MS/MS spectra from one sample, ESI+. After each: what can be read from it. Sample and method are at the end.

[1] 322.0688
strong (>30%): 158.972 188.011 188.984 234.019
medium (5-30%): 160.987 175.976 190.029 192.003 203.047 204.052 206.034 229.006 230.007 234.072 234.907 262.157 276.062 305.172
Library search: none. No confident formula. Losses from the precursor: C5H8O4 to 190.029. RT 0.9 min.

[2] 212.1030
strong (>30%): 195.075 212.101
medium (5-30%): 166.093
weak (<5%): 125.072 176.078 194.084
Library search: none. Formula candidates: C9H14N3O3+ 0.91. If right, neutral C9H13N3O3, [M+H]+. RT 1.2 min.

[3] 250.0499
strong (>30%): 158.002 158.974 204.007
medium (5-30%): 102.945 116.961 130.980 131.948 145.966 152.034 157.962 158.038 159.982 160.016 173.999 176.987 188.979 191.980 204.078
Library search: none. Formula candidates: C7H12N3O5S+ 0.19. RT 1.4 min.

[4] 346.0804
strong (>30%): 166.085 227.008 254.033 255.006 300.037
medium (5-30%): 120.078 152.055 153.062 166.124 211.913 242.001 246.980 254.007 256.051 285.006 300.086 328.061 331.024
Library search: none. Formula candidates: C10H22NO8P2+ 0.24. Small ions: 166.124 C10H16NO+. RT 1.4 min.

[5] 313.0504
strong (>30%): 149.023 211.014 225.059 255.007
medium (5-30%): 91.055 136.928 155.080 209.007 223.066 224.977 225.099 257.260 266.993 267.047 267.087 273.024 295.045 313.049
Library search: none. Formula candidates: C12H13N2O6S+ 0.19. Small ions: 91.055 C7H7+. Commonly read as 91.055 (benzyl or tropylium), though other structures fit. RT 3.1 min.

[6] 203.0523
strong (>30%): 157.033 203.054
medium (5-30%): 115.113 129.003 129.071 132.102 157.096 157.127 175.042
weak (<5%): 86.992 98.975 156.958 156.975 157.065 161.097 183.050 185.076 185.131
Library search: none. No confident formula. Small ions: 129.071 C10H9+. RT 3.7 min.

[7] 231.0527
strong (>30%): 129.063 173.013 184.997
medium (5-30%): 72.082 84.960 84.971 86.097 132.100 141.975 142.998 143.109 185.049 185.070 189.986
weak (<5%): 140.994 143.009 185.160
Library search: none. No confident formula. Small ions: 142.998 C5H3O5+. RT 4.0 min.

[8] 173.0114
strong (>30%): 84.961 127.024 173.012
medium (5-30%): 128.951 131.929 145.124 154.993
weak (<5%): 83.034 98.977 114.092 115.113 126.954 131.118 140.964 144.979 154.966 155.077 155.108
Reads as inorganic or metal-containing ion. RT 4.4 min.

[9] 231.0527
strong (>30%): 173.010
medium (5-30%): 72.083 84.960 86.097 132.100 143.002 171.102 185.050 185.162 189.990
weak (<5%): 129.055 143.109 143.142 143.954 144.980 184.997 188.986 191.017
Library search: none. Formula candidates: C9H12ClN2O3+ 0.27. RT 5.4 min.

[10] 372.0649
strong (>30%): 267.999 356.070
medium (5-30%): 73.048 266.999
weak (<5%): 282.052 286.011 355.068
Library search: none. Formula candidates: C15H19NO6PS+ 0.33. RT 7.2 min.

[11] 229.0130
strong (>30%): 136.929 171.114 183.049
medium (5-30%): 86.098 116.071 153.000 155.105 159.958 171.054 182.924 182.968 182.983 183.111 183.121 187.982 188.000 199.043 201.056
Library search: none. No confident formula. RT 9.2 min.

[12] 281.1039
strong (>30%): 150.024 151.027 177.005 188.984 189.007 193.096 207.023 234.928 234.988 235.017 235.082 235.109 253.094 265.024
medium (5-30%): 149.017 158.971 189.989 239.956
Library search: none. No confident formula. RT 9.4 min.

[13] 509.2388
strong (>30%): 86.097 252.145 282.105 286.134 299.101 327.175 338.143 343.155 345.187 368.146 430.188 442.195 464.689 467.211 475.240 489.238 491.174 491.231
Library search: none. No confident formula. Losses from the precursor: H2O to 491.231. Small ions: 86.097 C5H12N+. Commonly read as 86.097 (leucine or isoleucine immonium), though other structures fit. RT 9.4 min.

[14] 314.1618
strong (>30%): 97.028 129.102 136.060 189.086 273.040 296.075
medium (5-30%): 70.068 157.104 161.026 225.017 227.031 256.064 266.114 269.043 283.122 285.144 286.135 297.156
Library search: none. No confident formula. Losses from the precursor: CH5N to 283.122. RT 9.7 min.

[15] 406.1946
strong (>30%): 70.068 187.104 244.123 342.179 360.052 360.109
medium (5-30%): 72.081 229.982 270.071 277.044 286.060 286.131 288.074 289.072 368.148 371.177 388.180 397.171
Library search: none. No confident formula. Losses from the precursor: CH2O2 + H2O to 342.179. Small ions: 72.081 C4H10N+. RT 9.7 min.

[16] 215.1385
strong (>30%): 127.113 [C8H15O+ loss of C2H4N2O2] 157.034 215.138 [C10H19N2O3+ (precursor)]
medium (5-30%): 109.101 [C8H13+] 129.002 169.062 169.133 [C9H17N2O+ loss of CH2O2] 187.146 197.129 [C10H17N2O2+ loss of H2O]
weak (<5%): 71.051 127.024 141.102 [C7H13N2O+ loss of C3H6O2] 159.029 169.093 175.045 197.021 197.074 197.105
Ion C10H19N2O3+, likely [M+H]+ of C10H18N2O3; structure open. RT 9.7 min.

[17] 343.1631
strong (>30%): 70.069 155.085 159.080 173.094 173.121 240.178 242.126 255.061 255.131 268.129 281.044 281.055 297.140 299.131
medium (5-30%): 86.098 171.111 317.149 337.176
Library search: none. No confident formula. RT 9.9 min.

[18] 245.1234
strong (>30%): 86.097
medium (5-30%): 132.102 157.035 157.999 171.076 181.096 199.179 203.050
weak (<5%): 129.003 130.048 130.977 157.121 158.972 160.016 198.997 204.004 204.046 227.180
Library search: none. Formula candidates: C9H17N4O4+ 0.09. Small ions: 86.097 C5H12N+. Commonly read as 86.097 (leucine or isoleucine immonium), though other structures fit. RT 9.9 min.

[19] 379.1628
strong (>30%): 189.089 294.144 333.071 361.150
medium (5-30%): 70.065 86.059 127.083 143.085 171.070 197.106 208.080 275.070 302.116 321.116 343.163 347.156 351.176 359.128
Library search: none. No confident formula. Small ions: 86.059 C4H8NO+, 70.065 C4H8N+. Commonly read as 70.065 (proline immonium), though other structures fit. RT 10.1 min.

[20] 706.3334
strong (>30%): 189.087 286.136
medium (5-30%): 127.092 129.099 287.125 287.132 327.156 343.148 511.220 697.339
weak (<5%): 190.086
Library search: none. Formula candidates: C41H47F3NO6+ 0.88. If right, neutral C41H46F3NO6, [M+H]+. If C41H47F3NO6+: fragment formulas: 511.220 C34H30F3O+, 189.087 C10H12F3+, 127.092 C8H12F+. RT 10.3 min.

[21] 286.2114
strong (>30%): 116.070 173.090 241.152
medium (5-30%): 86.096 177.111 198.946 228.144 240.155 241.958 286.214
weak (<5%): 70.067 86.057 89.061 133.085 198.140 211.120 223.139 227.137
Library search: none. No confident formula. Small ions: 116.070 C5H10NO2+, 86.096 C5H12N+. RT 10.3 min.

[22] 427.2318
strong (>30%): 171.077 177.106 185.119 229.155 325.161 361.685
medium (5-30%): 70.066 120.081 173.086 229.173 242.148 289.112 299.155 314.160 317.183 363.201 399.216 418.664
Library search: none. No confident formula. Small ions: 120.081 C8H10N+, 70.066 C4H8N+. Commonly read as 120.081 (phenylalanine immonium), 70.066 (proline immonium), though other structures fit. RT 10.3 min.

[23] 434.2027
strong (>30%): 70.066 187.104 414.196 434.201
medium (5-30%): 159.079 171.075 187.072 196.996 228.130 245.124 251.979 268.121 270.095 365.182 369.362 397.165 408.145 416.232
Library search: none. No confident formula. Losses from the precursor: HF to 414.196. Small ions: 70.066 C4H8N+. Commonly read as 70.066 (proline immonium), though other structures fit. RT 10.5 min.

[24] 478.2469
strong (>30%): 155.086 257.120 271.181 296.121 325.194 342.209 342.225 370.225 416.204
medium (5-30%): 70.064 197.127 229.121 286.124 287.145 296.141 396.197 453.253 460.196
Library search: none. No confident formula. Small ions: 155.086 C12H11+, 70.064 C4H8N+. Commonly read as 70.064 (proline immonium), though other structures fit. RT 10.5 min.

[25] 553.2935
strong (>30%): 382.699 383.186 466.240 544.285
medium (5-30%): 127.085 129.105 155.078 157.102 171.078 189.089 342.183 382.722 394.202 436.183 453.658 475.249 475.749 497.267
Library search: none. No confident formula. Small ions: 157.102 C12H13+. RT 10.5 min.

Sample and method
Instrument: TripleTOF 5600
Preparation in this study: Cell-free supernatant lyophilized, extracted with cold acetone, resuspended in water:acetonitrile 95:5. Phenyl-Hexyl nanoLC, TripleTOF 5600+ ESI positive, data-dependent acquisition.
Method: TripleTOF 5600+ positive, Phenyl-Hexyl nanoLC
Run type: pooled QC
Data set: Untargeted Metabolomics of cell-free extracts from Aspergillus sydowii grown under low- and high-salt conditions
